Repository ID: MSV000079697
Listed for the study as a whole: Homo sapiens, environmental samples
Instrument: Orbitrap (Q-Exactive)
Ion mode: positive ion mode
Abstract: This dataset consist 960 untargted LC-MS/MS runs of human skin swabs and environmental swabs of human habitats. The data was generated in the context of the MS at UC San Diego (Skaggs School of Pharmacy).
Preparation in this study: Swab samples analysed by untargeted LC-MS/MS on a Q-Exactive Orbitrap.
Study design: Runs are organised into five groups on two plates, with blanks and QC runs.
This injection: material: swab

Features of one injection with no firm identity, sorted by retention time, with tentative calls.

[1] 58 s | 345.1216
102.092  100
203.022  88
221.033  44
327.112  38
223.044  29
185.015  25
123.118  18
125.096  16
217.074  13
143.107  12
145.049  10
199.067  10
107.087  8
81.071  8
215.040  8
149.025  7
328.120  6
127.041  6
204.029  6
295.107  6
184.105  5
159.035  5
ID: Reads as calcium adduct ion (CaC11H28NO6Cl+). (p = 0.50)

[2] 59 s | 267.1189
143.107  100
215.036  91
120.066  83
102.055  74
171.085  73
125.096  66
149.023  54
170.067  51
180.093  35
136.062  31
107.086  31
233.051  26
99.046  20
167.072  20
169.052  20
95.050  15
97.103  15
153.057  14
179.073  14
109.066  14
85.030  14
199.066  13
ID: Low-mass fragments fit 143.107 C8H15O2+, 136.062 C5H6N5+, 120.066 C4H10NO3+, 107.086 C8H11+, 102.055 C4H8NO2+. Often a marker: 136.062 (protonated adenine); isomers are possible. No confident formula. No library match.

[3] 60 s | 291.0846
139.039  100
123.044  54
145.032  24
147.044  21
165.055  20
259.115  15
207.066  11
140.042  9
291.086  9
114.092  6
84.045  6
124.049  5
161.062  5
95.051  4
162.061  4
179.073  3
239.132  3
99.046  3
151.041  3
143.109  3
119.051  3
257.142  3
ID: [M+H]+ of C15H14O6; best candidate, uncertain: epicatechin, Oc1cc(O)c2c(c1)OC(c1ccc(O)c(O)c1)C(O)C2. A better scan would help confirm this. (p = 0.54).
Annotated peaks: 123.044 C7H7O2+ | 139.039 C7H7O3+ | 147.044 C9H7O2+ | 165.055 C9H9O3+ | 207.066 C11H11O4+ loss of C4H4O2 | 291.086 C15H15O6+ precursor
Ranked candidates for C15H14O6 [M+H]+: epicatechin, Oc1cc(O)c2c(c1)OC(c1ccc(O)c(O)c1)C(O)C2, p=54% | Oc1cc(O)c(CC2OC2c2ccc(O)c(O)c2)c(O)c1, p=3% | 2-(2,3-dihydroxyphenyl)-3,4-dihydro-2H-chromene-3,5,7-triol, Oc1cc(O)c2c(c1)OC(c1cccc(O)c1O)C(O)C2, p=3% | something else, p=40%

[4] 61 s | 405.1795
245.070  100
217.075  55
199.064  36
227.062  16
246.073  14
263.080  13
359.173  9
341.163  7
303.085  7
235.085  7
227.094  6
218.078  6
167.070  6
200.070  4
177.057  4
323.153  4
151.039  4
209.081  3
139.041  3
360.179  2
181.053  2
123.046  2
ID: Candidate ion formulas, none certain: C16H29N4O6S+, score 0.18. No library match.

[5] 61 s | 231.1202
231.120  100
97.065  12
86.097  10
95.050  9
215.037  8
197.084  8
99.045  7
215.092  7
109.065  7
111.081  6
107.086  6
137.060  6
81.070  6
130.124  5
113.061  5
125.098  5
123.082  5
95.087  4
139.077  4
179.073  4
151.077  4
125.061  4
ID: Low-mass fragments fit 107.086 C8H11+, 81.070 C6H9+. No confident formula. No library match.

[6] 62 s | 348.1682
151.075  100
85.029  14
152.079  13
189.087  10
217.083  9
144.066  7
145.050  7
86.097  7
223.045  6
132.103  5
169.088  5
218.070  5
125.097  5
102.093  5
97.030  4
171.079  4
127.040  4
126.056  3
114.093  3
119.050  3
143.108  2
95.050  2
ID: Low-mass fragments fit 144.066 C6H10NO3+, 86.097 C5H12N+, 85.029 C4H5O2+. No confident formula. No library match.

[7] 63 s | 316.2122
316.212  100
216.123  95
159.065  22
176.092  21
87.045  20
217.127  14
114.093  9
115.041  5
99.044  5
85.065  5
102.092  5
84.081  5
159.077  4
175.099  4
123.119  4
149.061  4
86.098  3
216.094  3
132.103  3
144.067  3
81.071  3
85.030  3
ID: [M+H]+ of C16H29NO5; best candidate, uncertain: COC(=O)CCC(=O)OCCN1C(C)(C)CC(O)CC1(C)C. (p = 0.62).
Annotated peaks: 84.081 C5H10N+ | 85.065 C5H9O+ | 87.045 C4H7O2+ | 99.044 C5H7O2+ | 102.092 C5H12NO+ | 159.065 C7H11O4+ | 176.092 C7H14NO4+ | 216.123 C10H18NO4+ | 316.212 C16H30NO5+ precursor
Ranked candidates for C16H29NO5 [M+H]+: COC(=O)CCC(=O)OCCN1C(C)(C)CC(O)CC1(C)C, p=62% | C=C(CC(=O)OC)OOCCN1C(C)(C)CC(O)CC1(C)C, p=6% | COC(=O)CCC(=O)OCCN1C(C)(C)CCC(O)C1(C)C, p=3% | something else, p=29%

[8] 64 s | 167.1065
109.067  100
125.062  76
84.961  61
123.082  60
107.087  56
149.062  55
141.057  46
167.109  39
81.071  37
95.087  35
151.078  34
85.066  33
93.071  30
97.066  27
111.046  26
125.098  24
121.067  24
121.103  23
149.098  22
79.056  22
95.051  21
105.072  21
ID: Ion formula C10H15O2+; adduct and structure open. A better scan would help confirm this. Some main peaks are unassigned, so the spectrum may be mixed.

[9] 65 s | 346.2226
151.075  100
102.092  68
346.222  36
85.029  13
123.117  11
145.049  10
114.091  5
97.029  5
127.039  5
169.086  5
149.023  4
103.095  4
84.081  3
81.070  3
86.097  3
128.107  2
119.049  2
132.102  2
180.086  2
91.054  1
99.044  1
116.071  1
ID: C17H32NO6+; most likely C17H31NO6 as [M+H]+. No structure assigned. A better scan would help confirm this. (p = 0.84).
Annotated peaks: 85.029 C4H5O2+ | 97.029 C5H5O2+ | 102.092 C5H12NO+ | 114.091 C6H12NO+ | 123.117 C9H15+ | 127.039 C6H7O3+ | 145.049 C6H9O4+ | 149.023 C8H5O3+ | 151.075 C9H11O2+ | 169.086 C9H13O3+ | 346.222 C17H32NO6+ precursor
Ranked candidates for C17H31NO6 [M+H]+: CC1(C)CC(OC(=O)CCC(=O)OCCO)CC(C)(C)N1CCO (in silico), p=13% | CC1(C)CC(OCCOC(=O)CCC(=O)O)CC(C)(C)N1CCO (in silico), p=4% | something else, p=83%

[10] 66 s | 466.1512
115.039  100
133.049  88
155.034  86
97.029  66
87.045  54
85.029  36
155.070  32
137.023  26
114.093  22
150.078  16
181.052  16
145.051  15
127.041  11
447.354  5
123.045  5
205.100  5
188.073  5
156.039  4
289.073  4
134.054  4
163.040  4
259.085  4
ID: Low-mass fragments fit 145.051 C7H5N4+, 115.039 C5H7O3+, 97.029 C5H5O2+, 87.045 C4H7O2+, 85.029 C4H5O2+. No confident formula. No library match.

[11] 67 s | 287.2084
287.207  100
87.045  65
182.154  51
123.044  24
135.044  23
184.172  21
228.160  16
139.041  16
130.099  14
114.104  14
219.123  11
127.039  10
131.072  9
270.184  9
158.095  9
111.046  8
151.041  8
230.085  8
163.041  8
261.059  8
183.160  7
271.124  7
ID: Low-mass fragments fit 87.045 C4H7O2+. No confident formula. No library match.

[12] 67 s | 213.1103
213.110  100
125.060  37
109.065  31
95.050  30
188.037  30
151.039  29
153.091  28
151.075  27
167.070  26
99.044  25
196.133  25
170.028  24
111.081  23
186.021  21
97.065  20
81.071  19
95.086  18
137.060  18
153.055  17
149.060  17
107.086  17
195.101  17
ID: Ion formula probably C9H18NaO4+. The call may need more than this one scan.

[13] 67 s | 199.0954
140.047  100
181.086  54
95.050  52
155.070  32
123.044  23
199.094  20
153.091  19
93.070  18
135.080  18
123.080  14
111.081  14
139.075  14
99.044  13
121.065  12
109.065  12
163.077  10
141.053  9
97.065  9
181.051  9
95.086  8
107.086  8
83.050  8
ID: Ion formula probably C10H15O4+. A better scan would help confirm this. (p = 0.86).
Annotated peaks: 83.050 C5H7O+ | 93.070 C7H9+ | 95.050 C6H7O+ | 95.086 C7H11+ | 97.065 C6H9O+ | 99.044 C5H7O2+ | 107.086 C8H11+ loss of C2H4O4 | 109.065 C7H9O+ loss of C3H6O3 | 111.081 C7H11O+ loss of C3H4O3 | 121.065 C8H9O+ loss of C2H6O3 | 123.044 C7H7O2+ loss of C3H8O2 | 139.075 C8H11O2+ loss of C2H4O2 | 140.047 C7H8O3+• | 153.091 C9H13O2+ loss of CH2O2 | 155.070 C8H11O3+ loss of C2H4O | 181.086 C10H13O3+ loss of H2O | 199.094 C10H15O4+ precursor

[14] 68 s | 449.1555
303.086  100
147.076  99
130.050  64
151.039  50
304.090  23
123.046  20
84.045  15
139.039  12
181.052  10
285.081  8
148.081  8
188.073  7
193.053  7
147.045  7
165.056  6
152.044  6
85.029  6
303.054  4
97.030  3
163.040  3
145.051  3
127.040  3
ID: C21H25N2O9+; most likely C21H24N2O9 as [M+H]+. No structure assigned. (p = 0.88).
Annotated peaks: 84.045 C4H6NO+ | 130.050 C5H8NO3+ | 139.039 C7H7O3+ | 147.076 C5H11N2O3+ | 151.039 C8H7O3+ | 303.086 C16H15O6+
Ranked candidates for C21H24N2O9 [M+H]+: NC(=O)CCC(NCc1c(O)cc(O)c2c1OC(c1ccc(O)c(O)c1)C(O)C2)C(=O)O (in silico), p=15% | something else, p=85%

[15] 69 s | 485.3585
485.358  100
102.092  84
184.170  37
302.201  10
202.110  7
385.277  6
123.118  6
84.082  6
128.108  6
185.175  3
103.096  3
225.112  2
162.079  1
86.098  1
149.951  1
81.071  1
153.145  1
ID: [M+H]+ of C26H48N2O6; a weak lead is CC1(C)CC(OC(=O)CCC(=O)OC2CC(C)(C)N(CCO)C(C)(C)C2)CC(C)(C)N1CCO or something close to it. (p = 0.52).
Annotated peaks: 102.092 C5H12NO+ | 184.170 C11H22NO+ | 485.358 C26H49N2O6+ precursor
Ranked candidates for C26H48N2O6 [M+H]+: CC1(C)CC(OC(=O)CCC(=O)OC2CC(C)(C)N(CCO)C(C)(C)C2)CC(C)(C)N1CCO, p=39% | CCON1C(C)(C)CC(OC(=O)CCC(=O)OC2CC(C)(C)N(OCC)C(C)(C)C2)CC1(C)C, p=6% | something else, p=55%
